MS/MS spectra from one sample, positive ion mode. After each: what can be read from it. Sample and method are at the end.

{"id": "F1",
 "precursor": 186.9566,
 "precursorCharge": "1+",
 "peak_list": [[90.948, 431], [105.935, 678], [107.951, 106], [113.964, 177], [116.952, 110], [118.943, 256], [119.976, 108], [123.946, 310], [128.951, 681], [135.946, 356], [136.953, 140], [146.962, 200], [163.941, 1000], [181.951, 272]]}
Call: Likely inorganic or metal-containing ion. It comes off at 25 s.

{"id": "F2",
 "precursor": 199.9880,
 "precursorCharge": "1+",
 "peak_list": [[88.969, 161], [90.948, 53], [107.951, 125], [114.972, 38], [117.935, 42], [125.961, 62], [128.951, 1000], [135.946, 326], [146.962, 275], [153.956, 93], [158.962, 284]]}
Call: Likely inorganic or metal-containing ion. It comes off at 25 s.

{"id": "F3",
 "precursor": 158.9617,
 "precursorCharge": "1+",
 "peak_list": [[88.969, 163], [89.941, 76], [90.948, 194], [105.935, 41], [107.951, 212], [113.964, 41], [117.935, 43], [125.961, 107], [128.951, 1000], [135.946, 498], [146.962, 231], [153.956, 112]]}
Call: Likely inorganic or metal-containing ion. It comes off at 30 s.

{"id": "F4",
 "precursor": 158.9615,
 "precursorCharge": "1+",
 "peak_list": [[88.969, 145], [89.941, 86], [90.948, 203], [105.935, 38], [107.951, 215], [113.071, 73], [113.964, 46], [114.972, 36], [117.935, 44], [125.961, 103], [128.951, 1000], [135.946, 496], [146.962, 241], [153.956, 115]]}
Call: Likely inorganic or metal-containing ion. It comes off at 35 s.

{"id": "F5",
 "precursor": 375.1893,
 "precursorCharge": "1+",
 "peak_list": [[84.081, 120, "C5H10N+"], [86.097, 277, "C5H12N+"], [104.108, 1000, "C5H14NO+"], [118.087, 104, "C5H12NO2+"], [125.001, 55], [129.103, 149, "C6H13N2O+"], [147.077, 76, "C5H11N2O3+"], [147.113, 68, "C6H15N2O2+"], [196.945, 70], [201.124, 57, "C9H17N2O3+ loss of C11H10O2"], [214.955, 76], [239.962, 64], [258.110, 760], [375.194, 148, "C20H27N2O5+ precursor"]]}
Call: Best ion formula, uncertain: C20H27N2O5+. It comes off at 38 s.

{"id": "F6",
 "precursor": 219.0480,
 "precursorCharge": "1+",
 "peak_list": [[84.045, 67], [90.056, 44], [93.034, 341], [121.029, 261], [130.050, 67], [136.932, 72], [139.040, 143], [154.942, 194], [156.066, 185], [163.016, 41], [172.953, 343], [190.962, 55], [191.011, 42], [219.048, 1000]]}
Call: Likely inorganic or metal-containing ion. A better scan would help confirm this. It comes off at 43 s.

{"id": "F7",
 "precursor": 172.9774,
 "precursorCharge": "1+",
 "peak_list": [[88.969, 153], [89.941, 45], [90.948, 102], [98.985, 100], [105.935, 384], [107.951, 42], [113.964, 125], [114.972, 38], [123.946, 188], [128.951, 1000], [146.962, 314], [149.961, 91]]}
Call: Likely inorganic or metal-containing ion. It comes off at 44 s.

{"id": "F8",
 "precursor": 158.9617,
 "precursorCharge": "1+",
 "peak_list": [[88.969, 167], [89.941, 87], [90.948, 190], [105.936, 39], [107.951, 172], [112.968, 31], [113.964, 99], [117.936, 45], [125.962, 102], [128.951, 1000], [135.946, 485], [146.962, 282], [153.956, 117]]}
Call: Likely inorganic or metal-containing ion. It comes off at 46 s.

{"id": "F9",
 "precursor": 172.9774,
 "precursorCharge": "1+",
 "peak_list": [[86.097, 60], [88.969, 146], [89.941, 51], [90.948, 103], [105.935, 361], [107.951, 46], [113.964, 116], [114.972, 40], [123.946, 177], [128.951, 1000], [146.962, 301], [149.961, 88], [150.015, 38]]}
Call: Likely inorganic or metal-containing ion. It comes off at 50 s.

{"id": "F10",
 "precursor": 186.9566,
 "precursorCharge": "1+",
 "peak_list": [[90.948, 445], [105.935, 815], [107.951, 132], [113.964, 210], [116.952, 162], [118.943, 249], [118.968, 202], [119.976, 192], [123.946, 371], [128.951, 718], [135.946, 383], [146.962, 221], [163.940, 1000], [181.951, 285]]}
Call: Likely inorganic or metal-containing ion. It comes off at 52 s.

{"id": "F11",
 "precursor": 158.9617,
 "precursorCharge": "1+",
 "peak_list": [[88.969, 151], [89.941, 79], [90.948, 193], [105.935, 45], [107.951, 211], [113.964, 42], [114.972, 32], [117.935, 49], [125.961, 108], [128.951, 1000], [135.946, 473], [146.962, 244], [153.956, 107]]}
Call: Likely inorganic or metal-containing ion. It comes off at 57 s.

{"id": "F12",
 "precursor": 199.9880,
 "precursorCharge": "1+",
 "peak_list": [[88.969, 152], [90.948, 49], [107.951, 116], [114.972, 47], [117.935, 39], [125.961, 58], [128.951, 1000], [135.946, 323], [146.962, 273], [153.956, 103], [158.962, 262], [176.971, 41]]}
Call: Likely inorganic or metal-containing ion. It comes off at 61 s.

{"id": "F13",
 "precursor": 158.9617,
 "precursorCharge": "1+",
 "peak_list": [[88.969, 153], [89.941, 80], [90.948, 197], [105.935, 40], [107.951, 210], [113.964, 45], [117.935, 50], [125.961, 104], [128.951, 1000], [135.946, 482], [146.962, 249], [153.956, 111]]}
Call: Likely inorganic or metal-containing ion. It comes off at 62 s.

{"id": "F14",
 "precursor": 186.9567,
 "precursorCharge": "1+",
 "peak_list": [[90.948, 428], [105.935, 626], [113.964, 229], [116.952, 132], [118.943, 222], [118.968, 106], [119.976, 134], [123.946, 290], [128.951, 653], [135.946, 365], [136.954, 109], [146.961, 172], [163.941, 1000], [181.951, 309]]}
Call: Likely inorganic or metal-containing ion. It comes off at 62 s.

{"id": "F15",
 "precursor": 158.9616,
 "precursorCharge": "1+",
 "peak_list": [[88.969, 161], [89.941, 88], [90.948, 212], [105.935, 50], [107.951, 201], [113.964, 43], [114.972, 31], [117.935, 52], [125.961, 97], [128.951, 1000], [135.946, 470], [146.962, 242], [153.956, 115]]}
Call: Likely inorganic or metal-containing ion. It comes off at 67 s.

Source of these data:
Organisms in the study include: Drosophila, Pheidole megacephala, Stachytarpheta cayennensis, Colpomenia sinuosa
Mass spectrometer: Q Exactive
Latitude and longitude as deposited: 21.64 N, 158.06 W
Material: insect
Method: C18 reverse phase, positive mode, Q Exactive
Extract: methanol-water (4:1)
Study: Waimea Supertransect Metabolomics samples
